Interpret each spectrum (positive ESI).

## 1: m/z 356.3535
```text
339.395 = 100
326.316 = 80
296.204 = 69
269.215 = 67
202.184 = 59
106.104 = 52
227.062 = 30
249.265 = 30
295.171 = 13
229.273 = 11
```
Ion formula probably C22H46NO2+. Much of the strong signal is not assigned to this ion. Elutes at 646 s.

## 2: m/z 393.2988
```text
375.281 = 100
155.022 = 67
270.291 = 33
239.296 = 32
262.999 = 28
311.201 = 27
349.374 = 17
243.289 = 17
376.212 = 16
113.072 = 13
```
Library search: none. Formula: undetermined. By mass alone: 113.072 C5H9N2O+. Elutes at 665 s.

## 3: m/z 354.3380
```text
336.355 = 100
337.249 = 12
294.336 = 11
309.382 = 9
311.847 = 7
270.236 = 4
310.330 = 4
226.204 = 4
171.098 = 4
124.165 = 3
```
Ion formula probably C22H44NO2+. Much of the strong signal is not assigned to this ion. Elutes at 683 s.

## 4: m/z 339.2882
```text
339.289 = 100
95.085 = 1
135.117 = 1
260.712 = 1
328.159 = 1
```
Ion C19H40NaO3+, likely [M+Na]+ of C19H40O3; structure open. Another ion of the same compound would help confirm this. (p = 0.75). Elutes at 669 s.

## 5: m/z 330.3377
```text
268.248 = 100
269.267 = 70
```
Ion formula probably C20H44NO2+. Much of the strong signal is not assigned to this ion. Elutes at 649 s.

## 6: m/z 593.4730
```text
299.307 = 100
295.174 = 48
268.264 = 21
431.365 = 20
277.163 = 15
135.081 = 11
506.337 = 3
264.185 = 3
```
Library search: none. Formula candidates: C35H65N2O3S+ (74% of fragment height). Top candidate: [M+H]+ of C35H64N2O3S. By mass alone: 135.081 C9H11O+. Elutes at 667 s.

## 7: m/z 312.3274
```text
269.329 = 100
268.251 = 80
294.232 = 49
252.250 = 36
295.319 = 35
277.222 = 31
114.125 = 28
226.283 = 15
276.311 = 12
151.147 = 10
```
Ion formula probably C20H42NO+. A better scan would help confirm this. Much of the strong signal is not assigned to this ion. Elutes at 660 s.

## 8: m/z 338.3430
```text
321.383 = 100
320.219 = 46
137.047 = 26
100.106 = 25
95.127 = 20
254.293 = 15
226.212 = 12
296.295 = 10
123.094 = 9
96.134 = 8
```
Ion formula probably C22H44NO+. A better scan would help confirm this. Much of the strong signal is not assigned to this ion. Elutes at 645 s.

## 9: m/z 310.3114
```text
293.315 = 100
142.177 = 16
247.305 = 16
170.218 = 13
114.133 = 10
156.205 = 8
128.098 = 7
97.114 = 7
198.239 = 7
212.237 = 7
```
Ion formula probably C20H40NO+. A better scan would help confirm this. Much of the strong signal is not assigned to this ion. Elutes at 677 s.

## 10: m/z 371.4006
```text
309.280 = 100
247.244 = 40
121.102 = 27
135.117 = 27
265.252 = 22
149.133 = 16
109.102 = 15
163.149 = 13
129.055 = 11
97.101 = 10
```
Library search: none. Formula: undetermined. By mass alone: 163.149 C12H19+, 149.133 C11H17+, 135.117 C10H15+, 121.102 C9H13+, 109.102 C8H13+. Elutes at 666 s.

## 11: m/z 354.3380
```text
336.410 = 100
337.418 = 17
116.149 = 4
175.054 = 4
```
Ion formula probably C22H44NO2+. A better scan would help confirm this. Much of the strong signal is not assigned to this ion. Elutes at 653 s.

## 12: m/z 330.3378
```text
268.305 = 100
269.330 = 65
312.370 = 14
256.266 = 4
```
Ion formula probably C20H44NO2+. Much of the strong signal is not assigned to this ion. Elutes at 679 s.

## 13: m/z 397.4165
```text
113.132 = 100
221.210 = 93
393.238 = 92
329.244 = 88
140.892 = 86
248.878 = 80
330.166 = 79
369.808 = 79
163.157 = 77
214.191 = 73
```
Ion formula probably C25H53N2O+. A better scan would help confirm this. Elutes at 683 s.

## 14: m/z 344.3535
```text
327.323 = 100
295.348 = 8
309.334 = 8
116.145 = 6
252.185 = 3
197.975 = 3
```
Ion formula probably C21H46NO2+. Elutes at 644 s.

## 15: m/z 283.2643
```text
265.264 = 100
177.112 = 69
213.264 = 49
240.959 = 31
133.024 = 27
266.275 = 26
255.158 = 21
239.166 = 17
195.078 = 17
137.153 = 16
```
Ion formula probably C18H35O2+. A better scan would help confirm this. Much of the strong signal is not assigned to this ion. Elutes at 639 s.

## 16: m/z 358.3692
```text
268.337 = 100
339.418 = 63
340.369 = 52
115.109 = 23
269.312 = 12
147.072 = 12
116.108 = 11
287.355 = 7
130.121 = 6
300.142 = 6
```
Ion formula probably C22H48NO2+. Elutes at 651 s.

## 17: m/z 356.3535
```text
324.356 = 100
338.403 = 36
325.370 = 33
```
Ion formula C22H46NO2+; adduct and structure open. Much of the strong signal is not assigned to this ion. Elutes at 656 s.

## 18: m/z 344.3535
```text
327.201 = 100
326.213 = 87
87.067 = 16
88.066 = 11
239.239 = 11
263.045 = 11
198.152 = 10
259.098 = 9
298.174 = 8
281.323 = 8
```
Ion formula probably C21H46NO2+. Much of the strong signal is not assigned to this ion. Elutes at 674 s.

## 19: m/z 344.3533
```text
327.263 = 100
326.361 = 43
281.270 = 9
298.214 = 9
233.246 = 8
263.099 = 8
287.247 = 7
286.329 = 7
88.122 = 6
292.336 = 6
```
Ion formula probably C21H46NO2+. Much of the strong signal is not assigned to this ion. Elutes at 664 s.

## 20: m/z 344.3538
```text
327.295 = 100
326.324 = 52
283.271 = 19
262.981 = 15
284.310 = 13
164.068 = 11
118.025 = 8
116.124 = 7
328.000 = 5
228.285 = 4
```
Ion formula probably C21H46NO2+. A better scan would help confirm this. Much of the strong signal is not assigned to this ion. Elutes at 654 s.

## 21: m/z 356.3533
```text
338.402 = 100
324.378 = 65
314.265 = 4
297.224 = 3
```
Ion formula C22H46NO2+; adduct and structure open. Much of the strong signal is not assigned to this ion. Elutes at 671 s.

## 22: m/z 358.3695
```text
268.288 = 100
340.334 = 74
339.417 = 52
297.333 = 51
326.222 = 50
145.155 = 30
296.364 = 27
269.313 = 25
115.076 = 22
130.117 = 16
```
Ion formula probably C22H48NO2+. A better scan would help confirm this. Elutes at 662 s.

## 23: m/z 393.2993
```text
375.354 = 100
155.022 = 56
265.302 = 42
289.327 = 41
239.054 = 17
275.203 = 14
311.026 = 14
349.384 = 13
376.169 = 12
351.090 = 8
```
Ion formula probably C22H42NaO4+. Another ion of the same compound would help confirm this. Much of the strong signal is not assigned to this ion. Elutes at 654 s.

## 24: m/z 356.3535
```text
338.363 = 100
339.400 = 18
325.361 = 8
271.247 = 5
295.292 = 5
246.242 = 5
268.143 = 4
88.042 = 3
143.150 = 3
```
Ion formula C22H46NO2+; adduct and structure open. Much of the strong signal is not assigned to this ion. Elutes at 681 s.

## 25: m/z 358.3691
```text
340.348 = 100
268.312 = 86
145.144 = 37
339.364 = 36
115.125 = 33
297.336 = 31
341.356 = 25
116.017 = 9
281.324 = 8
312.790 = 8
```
Ion formula probably C22H48NO2+. Elutes at 686 s.

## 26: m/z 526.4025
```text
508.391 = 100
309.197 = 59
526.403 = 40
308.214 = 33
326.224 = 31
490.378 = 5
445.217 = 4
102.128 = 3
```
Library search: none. Formula candidates: C32H52N3O3+ (76% of fragment height). Top candidate: [M+H]+ of C32H51N3O3. Precursor loses H2O to 508.391. Elutes at 655 s.

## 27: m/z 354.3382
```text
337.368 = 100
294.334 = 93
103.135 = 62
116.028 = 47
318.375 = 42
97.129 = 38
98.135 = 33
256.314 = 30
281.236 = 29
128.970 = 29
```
Ion formula probably C22H44NO2+. A better scan would help confirm this. Much of the strong signal is not assigned to this ion. Elutes at 638 s.

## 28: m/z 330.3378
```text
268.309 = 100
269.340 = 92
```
Ion formula probably C20H44NO2+. Much of the strong signal is not assigned to this ion. Elutes at 659 s.

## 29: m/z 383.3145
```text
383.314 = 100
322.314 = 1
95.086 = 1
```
Ion formula C21H44NaO4+; adduct and structure open. Another ion of the same compound would help confirm this. Elutes at 650 s.

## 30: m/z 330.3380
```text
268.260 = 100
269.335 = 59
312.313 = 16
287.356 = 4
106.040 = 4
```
Ion formula probably C20H44NO2+. Much of the strong signal is not assigned to this ion. Elutes at 637 s.

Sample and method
Organism or sample type: Homo sapiens
MS platform: LTQ Orbitrap Velos
Preparation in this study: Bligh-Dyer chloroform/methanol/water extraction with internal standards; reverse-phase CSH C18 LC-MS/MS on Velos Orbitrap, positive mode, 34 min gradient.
Treatment: viral protein NSP5 C145A mutant plasmid
Strain: HEK293T
Time: 48 h
Material: cells
Data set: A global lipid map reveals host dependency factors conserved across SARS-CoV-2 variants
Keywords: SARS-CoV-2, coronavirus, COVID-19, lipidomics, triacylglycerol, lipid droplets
